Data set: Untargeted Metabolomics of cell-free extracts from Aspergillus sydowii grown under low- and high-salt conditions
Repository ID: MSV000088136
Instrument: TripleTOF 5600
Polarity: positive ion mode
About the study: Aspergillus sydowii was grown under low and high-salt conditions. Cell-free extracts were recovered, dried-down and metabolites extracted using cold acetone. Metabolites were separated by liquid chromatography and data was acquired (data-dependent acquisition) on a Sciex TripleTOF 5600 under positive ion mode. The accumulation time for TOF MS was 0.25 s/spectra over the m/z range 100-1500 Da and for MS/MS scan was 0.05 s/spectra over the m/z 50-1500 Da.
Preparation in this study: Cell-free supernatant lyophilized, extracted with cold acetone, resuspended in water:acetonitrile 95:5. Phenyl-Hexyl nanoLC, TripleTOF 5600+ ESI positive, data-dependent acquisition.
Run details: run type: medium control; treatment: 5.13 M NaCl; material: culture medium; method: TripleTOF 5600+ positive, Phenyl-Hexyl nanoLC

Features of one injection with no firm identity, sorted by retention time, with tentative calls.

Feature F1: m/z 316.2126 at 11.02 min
'316.212','100' "C16H30NO5+ precursor"
'216.123','52' "C10H18NO4+"
'176.092','13' "C7H14NO4+"
'159.066','5' "C7H11O4+"
'260.150','2' "C12H22NO5+"
'184.170','1'
Identity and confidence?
[M+H]+ of C16H29NO5; best candidate, uncertain: COC(=O)CCC(=O)OCCN1C(C)(C)CC(O)CC1(C)C. Estimated probability 0.64.
Possible structures for C16H29NO5 [M+H]+ (probability): 64% COC(=O)CCC(=O)OCCN1C(C)(C)CC(O)CC1(C)C | 6% C=C(CC(=O)OC)OOCCN1C(C)(C)CC(O)CC1(C)C | 3% COC(=O)CCC(=O)OCCN1C(C)(C)CCC(O)C1(C)C | 27% other

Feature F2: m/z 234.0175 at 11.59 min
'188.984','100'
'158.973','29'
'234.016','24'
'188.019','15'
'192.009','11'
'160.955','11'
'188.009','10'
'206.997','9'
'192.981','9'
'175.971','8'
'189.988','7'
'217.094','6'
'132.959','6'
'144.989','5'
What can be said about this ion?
Likely inorganic or metal-containing ion. Estimated probability 0.80.

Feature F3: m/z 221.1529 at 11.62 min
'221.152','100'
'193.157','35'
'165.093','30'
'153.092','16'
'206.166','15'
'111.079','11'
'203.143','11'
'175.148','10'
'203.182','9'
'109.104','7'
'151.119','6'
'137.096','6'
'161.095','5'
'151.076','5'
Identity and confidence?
Likely formula C14H20O2 ([M+H]+, ion C14H21O2+).

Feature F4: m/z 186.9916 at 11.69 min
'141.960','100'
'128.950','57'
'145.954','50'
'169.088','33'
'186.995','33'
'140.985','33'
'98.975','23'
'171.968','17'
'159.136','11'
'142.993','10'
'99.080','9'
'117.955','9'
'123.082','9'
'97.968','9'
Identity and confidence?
Likely inorganic or metal-containing ion. Estimated probability 0.80.

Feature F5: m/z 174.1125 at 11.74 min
'128.107','100' "C7H14NO+"
'174.113','76' "C8H16NO3+ precursor"
'132.101','68' "C6H14NO2+"
'86.098','48' "C5H12N+"
'156.102','37' "C8H14NO2+"
'169.077','3'
'132.123','3'
Best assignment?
[M+H]+ of C8H15NO3; a weak lead is N-acetyl-l-leucine, CC(=O)NC(CC(C)C)C(=O)O or something close to it. Estimated probability 0.52.
Possible structures for C8H15NO3 [M+H]+ (probability): 52% N-acetyl-l-leucine, CC(=O)NC(CC(C)C)C(=O)O | 9% N-Acetyl-allo-isoleucine, CCC(C)C(NC(C)=O)C(=O)O | 4% N-acetyl-d-norleucine, CCCCC(NC(C)=O)C(=O)O | 35% other

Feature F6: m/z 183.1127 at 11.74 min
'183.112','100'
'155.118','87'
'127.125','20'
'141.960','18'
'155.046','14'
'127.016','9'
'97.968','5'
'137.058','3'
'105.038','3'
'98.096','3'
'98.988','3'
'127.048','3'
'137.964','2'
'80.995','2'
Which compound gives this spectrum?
Precursor loses CO to 155.118. Low-mass fragments fit 127.125 C7H15N2+. Formula candidates: C9H15N2O2+ (score 0.17, explains 35%).

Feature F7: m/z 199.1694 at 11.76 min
'111.117','100' "C8H15+"
'199.168','84' "C12H23O2+ precursor"
'181.077','50'
'69.072','23'
'111.044','14'
'69.086','11'
'153.085','10'
'141.053','7'
'158.050','2'
'155.068','2'
'154.065','2'
What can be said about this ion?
Composition C12H23O2+; not identified further. A better scan would help confirm this. Estimated probability 0.90.

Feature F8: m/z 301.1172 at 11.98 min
'283.107','100' "C16H15N2O3+"
'301.121','32' "C16H17N2O4+ precursor"
'239.079','5'
'247.090','3'
'142.118','3'
'211.086','3'
'216.125','3'
'194.144','2'
'286.011','2'
'285.053','2'
'217.125','1'
'218.121','1'
Identity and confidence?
[M+H]+ of C16H16N2O4; best candidate, uncertain: 3,4,5-trihydroxy-1-(9H-pyrido[3,4-b]indol-1-yl)pentan-1-one, O=C(CC(O)C(O)CO)c1nccc2c1[nH]c1ccccc12. Estimated probability 0.60.
Possible structures for C16H16N2O4 [M+H]+ (probability): 60% 3,4,5-trihydroxy-1-(9H-pyrido[3,4-b]indol-1-yl)pentan-1-one, O=C(CC(O)C(O)CO)c1nccc2c1[nH]c1ccccc12 | 3% 3,4,5-trihydroxy-2-(9H-pyrido[3,4-b]indol-1-yl)pentanal, O=CC(c1nccc2c1[nH]c1ccccc12)C(O)C(O)CO | 37% other
